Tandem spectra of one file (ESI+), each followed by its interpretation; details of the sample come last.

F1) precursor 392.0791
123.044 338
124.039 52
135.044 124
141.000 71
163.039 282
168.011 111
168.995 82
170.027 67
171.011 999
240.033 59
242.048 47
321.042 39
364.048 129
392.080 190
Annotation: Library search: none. Formula candidates: C18H18NO7S+ 0.75. If C18H18NO7S+: assigned ions: 364.048 C16H14NO7S+, 242.048 C10H12NO4S+, 240.033 C10H10NO4S+, 171.011 C7H7O3S+, 170.027 C7H8NO2S+, 168.995 C7H5O3S+, 168.011 C7H6NO2S+, 163.039 C9H7O3+, 141.000 C6H5O2S+, 135.044 C8H7O2+, 124.039 C6H6NO2+, 123.044 C7H7O2+. Neutral losses: C2H4 to 364.048. tR 261 s.

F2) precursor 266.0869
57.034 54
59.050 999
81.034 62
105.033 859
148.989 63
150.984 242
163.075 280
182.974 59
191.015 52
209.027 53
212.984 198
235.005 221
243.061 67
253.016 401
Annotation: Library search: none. No confident formula. Low-mass fragments fit 59.050 C3H7O+, 57.034 C3H5O+. tR 262 s.

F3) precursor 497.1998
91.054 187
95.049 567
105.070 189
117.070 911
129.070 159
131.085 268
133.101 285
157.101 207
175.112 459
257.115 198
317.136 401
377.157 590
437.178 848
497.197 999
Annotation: C22H34NaO11+; most likely C22H34O11 as [M+Na]+. No structure assigned. (p = 0.81). tR 269 s.
Fragment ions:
- 91.054 C7H7+
- 95.049 C6H7O+
- 105.070 C8H9+
- 117.070 C9H9+
- 129.070 C10H9+
- 131.085 C10H11+
- 133.101 C10H13+
- 157.101 C12H13+
- 175.112 C12H15O+
- 257.115 C14H18NaO3+
- 317.136 C16H22NaO5+ (C6H12O6 lost)
- 377.157 C18H26NaO7+ (C4H8O4 lost)
- 437.178 C20H30NaO9+ (C2H4O2 lost)
- 497.197 C22H34NaO11+ precursor

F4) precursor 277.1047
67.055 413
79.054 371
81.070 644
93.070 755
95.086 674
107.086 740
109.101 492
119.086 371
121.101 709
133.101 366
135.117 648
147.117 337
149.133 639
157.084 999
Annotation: C13H18NaO5+; most likely C13H18O5 as [M+Na]+. No structure assigned. (p = 0.85). tR 278 s.
Fragment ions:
- 67.055 C5H7+
- 79.054 C6H7+ (C7H11NaO5 lost)
- 81.070 C6H9+ (C7H9NaO5 lost)
- 93.070 C7H9+ (C6H9NaO5 lost)
- 95.086 C7H11+ (C6H7NaO5 lost)
- 107.086 C8H11+ (C5H7NaO5 lost)
- 109.101 C8H13+ (C5H5NaO5 lost)
- 119.086 C9H11+ (C4H7NaO5 lost)
- 121.101 C9H13+ (C4H5NaO5 lost)
- 133.101 C10H13+ (C3H5NaO5 lost)
- 135.117 C10H15+ (C3H3NaO5 lost)
- 147.117 C11H15+ (C2H3NaO5 lost)
- 149.133 C11H17+ (C2HNaO5 lost)
- 157.084 C6H14NaO3+ (C7H4O2 lost)

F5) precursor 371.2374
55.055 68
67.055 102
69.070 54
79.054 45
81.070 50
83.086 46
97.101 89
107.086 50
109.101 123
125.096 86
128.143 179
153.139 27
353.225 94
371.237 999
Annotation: Best ion formula, uncertain: C19H35N2O3S+. (p = 0.69). tR 288 s.
Fragment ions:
- 55.055 C4H7+
- 67.055 C5H7+
- 69.070 C5H9+
- 79.054 C6H7+
- 81.070 C6H9+
- 83.086 C6H11+
- 97.101 C7H13+
- 107.086 C8H11+
- 109.101 C8H13+
- 125.096 C8H13O+
- 128.143 C8H18N+
- 153.139 C9H17N2+
- 353.225 C19H33N2O2S+ (H2O lost)
- 371.237 C19H35N2O3S+ precursor

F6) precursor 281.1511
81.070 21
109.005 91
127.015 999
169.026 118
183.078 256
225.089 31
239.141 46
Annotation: Best ion formula, uncertain: C14H26KO3+. Another ion of the same compound would help confirm this. (p = 0.75). tR 298 s.
Fragment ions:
- 109.005 C4H6KO+ (C10H20O2 lost)
- 127.015 C4H8KO2+ (C10H18O lost)
- 169.026 C6H10KO3+ (C8H16 lost)
- 183.078 C8H16KO2+ (C6H10O lost)
- 239.141 C12H24KO2+ (C2H2O lost)

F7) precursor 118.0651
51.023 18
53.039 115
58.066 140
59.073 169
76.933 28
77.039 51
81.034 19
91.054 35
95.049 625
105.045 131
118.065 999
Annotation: Best ion formula, uncertain: C8H8N+. tR 304 s.

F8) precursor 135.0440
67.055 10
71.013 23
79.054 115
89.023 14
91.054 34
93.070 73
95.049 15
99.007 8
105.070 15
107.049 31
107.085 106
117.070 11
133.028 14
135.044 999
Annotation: Ion formula C8H7O2+; adduct and structure open. tR 306 s.

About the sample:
MS platform: Q Exactive
Run type: blank
Method: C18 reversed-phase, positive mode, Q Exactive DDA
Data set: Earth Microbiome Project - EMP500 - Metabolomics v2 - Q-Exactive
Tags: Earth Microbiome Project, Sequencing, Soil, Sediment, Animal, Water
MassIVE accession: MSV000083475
